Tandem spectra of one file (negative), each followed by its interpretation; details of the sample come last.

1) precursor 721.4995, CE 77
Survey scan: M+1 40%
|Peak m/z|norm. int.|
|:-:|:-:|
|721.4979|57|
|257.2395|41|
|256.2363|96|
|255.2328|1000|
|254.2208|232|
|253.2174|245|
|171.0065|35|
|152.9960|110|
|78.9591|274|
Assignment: Ion formula probably C38H74O10P-. Retention 1.6 min.
Peak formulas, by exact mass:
78.9591 = O3P-
152.9960 = C3H6O5P-
253.2174 = C16H29O2-
255.2328 = C16H31O2-
721.4979 = precursor

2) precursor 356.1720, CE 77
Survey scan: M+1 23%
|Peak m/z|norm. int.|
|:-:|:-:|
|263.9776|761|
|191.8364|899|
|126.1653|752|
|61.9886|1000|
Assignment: Ion formula probably C17H26NO7-. Much of the strong signal is not assigned to this ion. Retention 0.1 min.

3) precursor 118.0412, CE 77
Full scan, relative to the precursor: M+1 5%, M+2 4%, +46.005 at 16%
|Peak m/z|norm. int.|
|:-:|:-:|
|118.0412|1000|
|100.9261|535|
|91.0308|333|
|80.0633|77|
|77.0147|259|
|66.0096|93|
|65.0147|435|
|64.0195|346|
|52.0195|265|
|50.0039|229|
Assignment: C6H4N3-; most likely C6H5N3 as [M-H]-. No structure assigned. Retention 1.6 min.
Peak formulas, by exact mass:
50.0039 = C3N-
52.0195 = C3H2N-
64.0195 = C4H2N-
65.0147 = C3HN2-
77.0147 = C4HN2-
91.0308 = C5H3N2-
118.0412 = precursor
Structure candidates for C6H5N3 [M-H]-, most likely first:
0.07 5H-pyrrolo[2,3-b]pyrazine, c1cnc2[nH]ccc2n1
0.05 propane-1,1,3-tricarbonitrile, N#CCCC(C#N)C#N
0.03 Pyrazolopyrimidine, c1cnc2ccnn2c1
0.85 none of these

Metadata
Species: Escherichia coli
Instrument: Thermo Orbitrap Exploris 240
Sample: material: bacterial cell pellet; strain: clinical isolate; dose: 4x MIC; time: 0 h
Dataset: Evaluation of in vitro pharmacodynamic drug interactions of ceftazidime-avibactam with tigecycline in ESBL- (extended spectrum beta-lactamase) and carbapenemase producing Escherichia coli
